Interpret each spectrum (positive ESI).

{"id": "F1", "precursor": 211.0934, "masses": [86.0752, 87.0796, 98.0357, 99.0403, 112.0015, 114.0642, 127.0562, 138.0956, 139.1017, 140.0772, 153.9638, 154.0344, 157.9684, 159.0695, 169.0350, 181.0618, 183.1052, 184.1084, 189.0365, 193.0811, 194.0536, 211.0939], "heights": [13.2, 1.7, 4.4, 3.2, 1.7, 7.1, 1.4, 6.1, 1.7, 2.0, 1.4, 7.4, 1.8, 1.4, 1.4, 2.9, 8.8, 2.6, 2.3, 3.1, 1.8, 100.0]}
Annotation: Mass differences fit H2O to 193.0811. RT 6.9 min.

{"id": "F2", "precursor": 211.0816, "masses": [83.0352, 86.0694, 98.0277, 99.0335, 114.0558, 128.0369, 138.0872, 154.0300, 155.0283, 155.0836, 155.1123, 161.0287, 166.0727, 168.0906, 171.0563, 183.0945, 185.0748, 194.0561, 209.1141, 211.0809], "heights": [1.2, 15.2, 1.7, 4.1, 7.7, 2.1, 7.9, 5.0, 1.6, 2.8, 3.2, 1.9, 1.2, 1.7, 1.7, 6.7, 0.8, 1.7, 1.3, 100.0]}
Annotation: Fragments with one fitting formula: 114.0558 C5H8NO2+, 86.0694 C3H8N3+. RT 6.1 min.

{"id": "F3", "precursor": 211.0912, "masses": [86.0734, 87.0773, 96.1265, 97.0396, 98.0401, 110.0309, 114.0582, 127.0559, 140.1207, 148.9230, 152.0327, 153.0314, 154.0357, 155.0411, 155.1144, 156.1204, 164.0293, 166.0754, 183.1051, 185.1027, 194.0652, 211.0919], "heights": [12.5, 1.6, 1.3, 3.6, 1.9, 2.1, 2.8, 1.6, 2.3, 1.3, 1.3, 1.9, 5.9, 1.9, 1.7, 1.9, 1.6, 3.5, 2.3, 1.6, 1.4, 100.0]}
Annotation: Mass differences fit NH3 to 194.0652. Fragments with one fitting formula: 97.0396 C4H5N2O+. RT 6.8 min.

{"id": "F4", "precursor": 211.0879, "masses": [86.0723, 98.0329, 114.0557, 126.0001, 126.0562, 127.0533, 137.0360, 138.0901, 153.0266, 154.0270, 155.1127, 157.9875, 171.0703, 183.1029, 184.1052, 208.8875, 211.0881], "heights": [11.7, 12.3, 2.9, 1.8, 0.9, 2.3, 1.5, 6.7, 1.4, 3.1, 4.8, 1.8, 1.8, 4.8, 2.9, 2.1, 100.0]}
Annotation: Unassigned. RT 6.5 min.

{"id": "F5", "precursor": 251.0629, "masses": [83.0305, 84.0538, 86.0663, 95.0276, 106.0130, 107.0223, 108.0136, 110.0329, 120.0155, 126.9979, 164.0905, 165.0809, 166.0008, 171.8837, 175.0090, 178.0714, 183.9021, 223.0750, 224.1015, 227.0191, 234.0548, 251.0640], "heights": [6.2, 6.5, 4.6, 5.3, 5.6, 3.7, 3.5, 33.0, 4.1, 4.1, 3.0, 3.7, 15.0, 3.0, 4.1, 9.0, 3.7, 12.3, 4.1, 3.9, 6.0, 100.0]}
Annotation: Fragments with one fitting formula: 110.0329 C4H4N3O+, 84.0538 C3H6N3+. RT 5.1 min.

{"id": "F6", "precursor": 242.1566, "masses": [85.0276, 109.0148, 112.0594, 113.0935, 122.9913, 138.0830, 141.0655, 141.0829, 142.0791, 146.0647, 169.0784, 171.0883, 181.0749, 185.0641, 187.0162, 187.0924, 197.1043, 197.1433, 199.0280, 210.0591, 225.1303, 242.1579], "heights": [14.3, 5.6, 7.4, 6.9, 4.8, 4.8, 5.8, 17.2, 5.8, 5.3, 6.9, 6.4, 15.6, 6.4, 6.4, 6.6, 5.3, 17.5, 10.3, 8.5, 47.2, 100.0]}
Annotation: Mass differences fit NH3 to 225.1303. RT 8.5 min.

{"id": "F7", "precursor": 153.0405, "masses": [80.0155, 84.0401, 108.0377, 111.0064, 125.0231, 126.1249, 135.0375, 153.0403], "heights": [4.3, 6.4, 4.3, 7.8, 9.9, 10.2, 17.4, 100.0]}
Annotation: Best ion formula, uncertain: C5H5N4O2+. A better scan would help confirm this. RT 4.3 min.

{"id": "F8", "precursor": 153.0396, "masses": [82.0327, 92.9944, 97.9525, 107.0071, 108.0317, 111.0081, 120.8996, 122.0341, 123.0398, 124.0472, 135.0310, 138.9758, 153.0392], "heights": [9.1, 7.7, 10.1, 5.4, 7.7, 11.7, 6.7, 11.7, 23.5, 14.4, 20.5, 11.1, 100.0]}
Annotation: Best ion formula, uncertain: C5H5N4O2+. A better scan would help confirm this. RT 4.1 min.

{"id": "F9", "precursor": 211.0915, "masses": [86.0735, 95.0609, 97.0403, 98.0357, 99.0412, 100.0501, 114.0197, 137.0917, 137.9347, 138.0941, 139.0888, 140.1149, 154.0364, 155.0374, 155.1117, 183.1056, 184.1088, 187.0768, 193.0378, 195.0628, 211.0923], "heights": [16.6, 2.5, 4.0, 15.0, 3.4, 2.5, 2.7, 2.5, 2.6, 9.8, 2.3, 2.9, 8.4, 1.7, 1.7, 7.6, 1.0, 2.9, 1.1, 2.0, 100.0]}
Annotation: Mass differences fit C2H2O3 to 137.0917. Fragments with one fitting formula: 97.0403 C4H5N2O+, 95.0609 C5H7N2+. RT 6.8 min.

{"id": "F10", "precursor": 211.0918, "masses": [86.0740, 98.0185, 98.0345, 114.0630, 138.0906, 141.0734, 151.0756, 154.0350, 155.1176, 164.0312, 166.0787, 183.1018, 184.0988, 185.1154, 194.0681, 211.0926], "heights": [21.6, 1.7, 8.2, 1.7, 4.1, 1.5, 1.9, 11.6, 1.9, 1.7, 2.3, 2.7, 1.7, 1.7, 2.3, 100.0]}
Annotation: No annotation. RT 6.8 min.

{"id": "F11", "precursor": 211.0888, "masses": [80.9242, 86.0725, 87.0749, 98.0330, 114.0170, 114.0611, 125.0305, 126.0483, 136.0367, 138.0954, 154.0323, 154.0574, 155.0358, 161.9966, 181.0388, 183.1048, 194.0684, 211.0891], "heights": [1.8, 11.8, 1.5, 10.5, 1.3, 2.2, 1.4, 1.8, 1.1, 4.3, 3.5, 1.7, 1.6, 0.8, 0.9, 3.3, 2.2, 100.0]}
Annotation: Fragments with one fitting formula: 98.0330 C3H4N3O+. RT 6.6 min.

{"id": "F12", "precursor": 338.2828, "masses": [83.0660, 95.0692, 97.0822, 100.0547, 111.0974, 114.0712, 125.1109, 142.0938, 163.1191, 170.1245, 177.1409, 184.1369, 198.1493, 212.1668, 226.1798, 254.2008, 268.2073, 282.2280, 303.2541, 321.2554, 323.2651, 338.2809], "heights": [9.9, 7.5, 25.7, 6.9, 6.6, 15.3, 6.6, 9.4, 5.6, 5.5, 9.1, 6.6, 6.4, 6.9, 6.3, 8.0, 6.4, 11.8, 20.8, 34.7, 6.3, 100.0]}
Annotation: Mass differences fit NH3 to 321.2554. RT 7.8 min.

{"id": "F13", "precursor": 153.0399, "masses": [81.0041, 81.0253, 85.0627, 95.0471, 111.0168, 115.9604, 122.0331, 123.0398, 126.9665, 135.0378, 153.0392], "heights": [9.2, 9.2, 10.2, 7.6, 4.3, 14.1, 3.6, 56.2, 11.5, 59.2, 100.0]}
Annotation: Best ion formula, uncertain: C5H5N4O2+. A better scan would help confirm this. Much of the strong signal is not assigned to this ion. RT 4.2 min.

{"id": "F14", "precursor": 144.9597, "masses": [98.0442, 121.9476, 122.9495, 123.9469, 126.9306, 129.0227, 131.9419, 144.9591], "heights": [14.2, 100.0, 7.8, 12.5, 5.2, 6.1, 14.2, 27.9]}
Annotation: Reads as inorganic or metal-containing ion. RT 8.2 min.

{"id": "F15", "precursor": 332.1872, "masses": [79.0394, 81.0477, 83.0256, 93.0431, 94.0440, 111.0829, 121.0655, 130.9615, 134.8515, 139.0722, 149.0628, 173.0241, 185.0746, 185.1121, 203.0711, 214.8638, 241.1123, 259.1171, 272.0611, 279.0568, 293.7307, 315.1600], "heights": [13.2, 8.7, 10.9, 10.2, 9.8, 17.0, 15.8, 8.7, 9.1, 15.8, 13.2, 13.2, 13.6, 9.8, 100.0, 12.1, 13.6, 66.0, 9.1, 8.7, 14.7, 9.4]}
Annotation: Best ion formula, uncertain: C19H26NO4+. RT 6.3 min.
Peak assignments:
  79.0394 C2H7O3+
  121.0655 C8H9O+
  203.0711 C12H11O3+
  315.1600 C19H23O4+

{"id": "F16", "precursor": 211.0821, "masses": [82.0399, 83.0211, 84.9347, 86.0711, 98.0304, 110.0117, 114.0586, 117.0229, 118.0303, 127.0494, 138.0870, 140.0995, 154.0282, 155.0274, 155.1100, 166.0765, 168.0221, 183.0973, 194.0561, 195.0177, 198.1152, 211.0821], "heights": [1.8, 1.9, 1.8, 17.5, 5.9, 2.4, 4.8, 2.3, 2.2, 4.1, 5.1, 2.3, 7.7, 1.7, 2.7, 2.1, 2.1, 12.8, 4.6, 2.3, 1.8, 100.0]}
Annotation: Mass differences fit NH3 to 194.0561, C5H7NO3 to 82.0399. RT 6.2 min.

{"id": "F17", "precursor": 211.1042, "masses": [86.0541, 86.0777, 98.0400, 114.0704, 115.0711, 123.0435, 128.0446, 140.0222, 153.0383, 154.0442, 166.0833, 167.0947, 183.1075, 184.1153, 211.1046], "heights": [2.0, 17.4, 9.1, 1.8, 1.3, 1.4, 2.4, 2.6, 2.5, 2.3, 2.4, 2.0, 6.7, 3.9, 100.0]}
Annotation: Mass differences fit CO to 183.1075, CH3NO to 166.0833. RT 7.6 min.

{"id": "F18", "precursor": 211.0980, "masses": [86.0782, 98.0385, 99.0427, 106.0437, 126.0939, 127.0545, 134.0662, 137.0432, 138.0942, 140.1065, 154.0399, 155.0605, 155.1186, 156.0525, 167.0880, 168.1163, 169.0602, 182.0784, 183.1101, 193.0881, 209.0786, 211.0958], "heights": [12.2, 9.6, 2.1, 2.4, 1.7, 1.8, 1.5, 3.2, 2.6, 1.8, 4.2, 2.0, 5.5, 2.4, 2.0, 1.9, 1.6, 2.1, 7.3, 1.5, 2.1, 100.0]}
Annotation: Mass differences fit H2O to 193.0881. RT 7.2 min.

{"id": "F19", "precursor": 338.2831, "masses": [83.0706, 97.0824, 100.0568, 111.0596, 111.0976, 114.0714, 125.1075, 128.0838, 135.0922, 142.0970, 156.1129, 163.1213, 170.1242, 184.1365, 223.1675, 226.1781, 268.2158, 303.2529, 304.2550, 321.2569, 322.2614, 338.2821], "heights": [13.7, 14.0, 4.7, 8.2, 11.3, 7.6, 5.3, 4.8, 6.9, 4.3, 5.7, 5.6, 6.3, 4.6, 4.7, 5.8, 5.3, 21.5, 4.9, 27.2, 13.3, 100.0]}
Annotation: Mass differences fit NH3 to 321.2569. Fragments with one fitting formula: 125.1075 C7H13N2+. RT 7.8 min.

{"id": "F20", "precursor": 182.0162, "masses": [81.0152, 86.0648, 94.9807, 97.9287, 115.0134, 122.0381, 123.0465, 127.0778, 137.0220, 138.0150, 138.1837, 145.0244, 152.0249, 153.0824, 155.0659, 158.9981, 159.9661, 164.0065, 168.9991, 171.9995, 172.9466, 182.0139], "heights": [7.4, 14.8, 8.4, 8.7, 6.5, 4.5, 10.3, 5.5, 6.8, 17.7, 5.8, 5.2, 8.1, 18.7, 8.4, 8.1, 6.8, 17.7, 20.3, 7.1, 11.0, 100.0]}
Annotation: Mass differences fit H2O to 164.0065. RT 5.0 min.

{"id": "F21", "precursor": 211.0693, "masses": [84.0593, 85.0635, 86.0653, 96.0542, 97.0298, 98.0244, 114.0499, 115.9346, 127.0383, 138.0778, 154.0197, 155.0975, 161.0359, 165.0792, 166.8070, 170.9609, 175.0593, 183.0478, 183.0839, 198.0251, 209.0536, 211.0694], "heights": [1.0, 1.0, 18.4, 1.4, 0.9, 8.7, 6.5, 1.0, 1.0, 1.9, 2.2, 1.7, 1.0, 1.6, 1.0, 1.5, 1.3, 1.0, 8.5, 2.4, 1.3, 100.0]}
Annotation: Fragments with one fitting formula: 98.0244 C4H4NO2+, 97.0298 C5H5O2+. RT 5.0 min.

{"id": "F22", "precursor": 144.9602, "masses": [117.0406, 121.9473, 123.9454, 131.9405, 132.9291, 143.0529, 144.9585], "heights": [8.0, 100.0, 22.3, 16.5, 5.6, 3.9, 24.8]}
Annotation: Reads as inorganic or metal-containing ion. RT 8.2 min.

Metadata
Species: Escherichia coli
Acquired on: maXis 4G
Material: culture supernatant
Extract: solid-phase extraction, methanol eluate
Medium: tryptic soy broth
Project: AMG Bloom Attack
